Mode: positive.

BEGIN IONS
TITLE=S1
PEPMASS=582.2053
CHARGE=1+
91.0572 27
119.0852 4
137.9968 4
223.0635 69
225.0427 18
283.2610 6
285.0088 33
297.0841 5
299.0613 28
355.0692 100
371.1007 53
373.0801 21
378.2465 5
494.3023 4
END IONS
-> Reads as siloxane background ion. Estimated probability 0.95. Retention time: 403 s.

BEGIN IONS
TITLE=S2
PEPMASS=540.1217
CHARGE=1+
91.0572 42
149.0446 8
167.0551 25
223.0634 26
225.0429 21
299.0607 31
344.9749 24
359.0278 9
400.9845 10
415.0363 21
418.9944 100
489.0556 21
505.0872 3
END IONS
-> Reads as siloxane background ion. Estimated probability 0.95. Retention time: 393 s.

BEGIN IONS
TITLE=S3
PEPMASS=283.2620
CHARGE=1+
81.0699 96 C6H9+
83.0855 84 C6H11+
93.0698 35 C7H9+ loss of C11H26O2
95.0853 100 C7H11+ loss of C11H24O2
97.0647 78 C6H9O+ loss of C12H26O
97.1009 74 C7H13+ loss of C11H22O2
107.0854 68 C8H11+ loss of C10H24O2
109.1011 86 C8H13+ loss of C10H22O2
111.0800 34 C7H11O+ loss of C11H24O
121.1007 71 C9H13+ loss of C9H22O2
123.0800 36 C8H11O+ loss of C10H24O
135.1164 84 C10H15+ loss of C8H20O2
139.1113 34 C9H15O+ loss of C9H20O
149.1321 68 C11H17+ loss of C7H18O2
159.1171 33
167.1429 61 C11H19O+ loss of C7H16O
177.1630 58
247.2425 33 C18H31+ loss of 2 H2O
END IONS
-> C18H35O2+; most likely C18H34O2 as [M+H]+. No structure assigned. Estimated probability 0.83. Retention time: 408 s.

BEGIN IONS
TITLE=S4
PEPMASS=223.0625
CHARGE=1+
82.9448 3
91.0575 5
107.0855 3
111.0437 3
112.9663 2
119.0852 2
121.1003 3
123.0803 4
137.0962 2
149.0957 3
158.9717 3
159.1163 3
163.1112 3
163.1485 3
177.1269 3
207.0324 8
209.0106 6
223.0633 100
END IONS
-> By mass alone: 119.0852 C9H11+, 107.0855 C8H11+. Formula: undetermined. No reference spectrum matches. Retention time: 404 s.

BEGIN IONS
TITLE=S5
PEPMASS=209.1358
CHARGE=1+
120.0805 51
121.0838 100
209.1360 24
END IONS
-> The ion is C12H18NO2+. The selected precursor is its M+1 isotope peak. Retention time: 202 s.

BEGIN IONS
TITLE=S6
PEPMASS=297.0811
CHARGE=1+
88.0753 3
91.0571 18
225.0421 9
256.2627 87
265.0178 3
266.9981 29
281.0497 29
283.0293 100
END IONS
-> Likely iron adduct ion: FeC10H25O4S+. Estimated probability 0.68. Retention time: 371 s.

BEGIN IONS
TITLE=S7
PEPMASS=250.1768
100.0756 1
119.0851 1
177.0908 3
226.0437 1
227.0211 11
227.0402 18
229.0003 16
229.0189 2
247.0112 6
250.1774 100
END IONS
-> The ion is C13H25NNaO2+. Another ion of the same compound would help confirm this. Retention time: 225 s.

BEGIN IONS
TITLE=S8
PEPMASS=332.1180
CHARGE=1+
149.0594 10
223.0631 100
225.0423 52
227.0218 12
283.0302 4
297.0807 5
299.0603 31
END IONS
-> Reads as siloxane background ion. Estimated probability 0.95. Retention time: 288 s.

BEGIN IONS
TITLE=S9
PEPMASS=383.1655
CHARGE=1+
81.0699 18 C6H9+
83.0855 6 C6H11+
86.9054 5
90.9473 7
95.0852 11 C7H11+
97.1007 9 C7H13+
100.0750 5
109.1005 7 C8H13+
111.1164 5 C8H15+
119.0850 47 C9H11+
123.0411 5 C5H8NaO2+
148.8859 5
155.9367 5
178.9783 7
267.0825 5 C11H16NaO6+ loss of C6H12O2
336.8929 23
383.1647 100 C17H28NaO8+ precursor
END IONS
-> Best ion formula, uncertain: C17H28NaO8+. This spectrum alone may not be enough to confirm it. Estimated probability 0.54. Retention time: 378 s.

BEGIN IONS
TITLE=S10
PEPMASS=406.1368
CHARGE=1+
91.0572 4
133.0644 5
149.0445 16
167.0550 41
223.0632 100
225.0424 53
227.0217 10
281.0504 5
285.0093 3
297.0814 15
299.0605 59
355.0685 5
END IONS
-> Reads as siloxane background ion. Estimated probability 0.95. Retention time: 332 s.

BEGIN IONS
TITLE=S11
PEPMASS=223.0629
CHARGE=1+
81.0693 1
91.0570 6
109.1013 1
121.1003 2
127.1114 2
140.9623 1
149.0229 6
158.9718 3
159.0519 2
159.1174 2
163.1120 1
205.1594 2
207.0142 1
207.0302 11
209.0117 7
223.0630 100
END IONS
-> By mass alone: 81.0693 C6H9+. Formula: undetermined. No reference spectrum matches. Retention time: 288 s.

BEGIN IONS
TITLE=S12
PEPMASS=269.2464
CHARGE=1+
80.9478 17
81.0699 22 C6H9+ loss of C11H24O2
83.0854 22 C6H11+ loss of C11H22O2
95.0853 42 C7H11+ loss of C10H22O2
97.1010 22 C7H13+ loss of C10H20O2
107.0854 20 C8H11+ loss of C9H22O2
109.1009 100 C8H13+ loss of C9H20O2
121.1007 31 C9H13+ loss of C8H20O2
123.1165 70 C9H15+ loss of C8H18O2
127.1114 25 C8H15O+ loss of C9H18O
135.1166 18 C10H15+ loss of C7H18O2
137.1324 38 C10H17+ loss of C7H16O2
149.1321 33
151.1478 17 C11H19+ loss of C6H14O2
163.1480 18
177.1636 18
191.1792 18 C14H23+ loss of C3H10O2
269.2473 22 C17H33O2+ precursor
END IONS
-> C17H33O2+; most likely C17H32O2 as [M+H]+. No structure assigned. Estimated probability 0.83. Retention time: 325 s.

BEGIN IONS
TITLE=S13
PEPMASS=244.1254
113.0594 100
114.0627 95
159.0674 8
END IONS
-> Best ion formula, uncertain: C12H19O5+. The selected precursor is its M+1 isotope peak. Estimated probability 0.77. Retention time: 235 s.

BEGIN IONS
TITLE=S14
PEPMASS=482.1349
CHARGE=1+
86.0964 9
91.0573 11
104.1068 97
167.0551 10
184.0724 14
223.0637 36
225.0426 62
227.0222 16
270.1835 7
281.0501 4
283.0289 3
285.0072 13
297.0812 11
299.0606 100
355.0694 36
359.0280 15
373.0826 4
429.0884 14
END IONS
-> Reads as siloxane background ion. Estimated probability 0.95. Retention time: 316 s.

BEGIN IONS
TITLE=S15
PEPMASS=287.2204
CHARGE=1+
82.9448 11
83.0856 5 C6H11+
97.1006 4
109.1009 5 C8H13+ loss of C8H18O4
111.1166 100 C8H15+ loss of C8H16O4
113.0593 12 C6H9O2+ loss of C10H22O2
156.0108 4
199.1695 4
END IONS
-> Tentatively 2,2,4-Trimethyl-1,3-pentadienol diisobutyrate, CC(C)C(=O)OCC(C)(C)C(OC(=O)C(C)C)C(C)C or a related isomer (C16H30O4, [M+H]+). Estimated probability 0.65. Retention time: 353 s.
Chance of each structure for C16H30O4 [M+H]+: 2,2,4-Trimethyl-1,3-pentadienol diisobutyrate, CC(C)C(=O)OCC(C)(C)C(OC(=O)C(C)C)C(C)C (0.48) | 2,4,4-trimethylpentane-1,3-diyl bis(2-methylpropanoate), CC(C)C(=O)OCC(C)C(OC(=O)C(C)C)C(C)(C)C (0.07) | something else (0.45)

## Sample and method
Organism or sample type: Homo sapiens
Instrument: Q Exactive
Method: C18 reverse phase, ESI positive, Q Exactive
Material: tooth powder
Extract: methanol-water (1:1)
Clinical group: no disease reported
Data set: phase2 1000 teeth
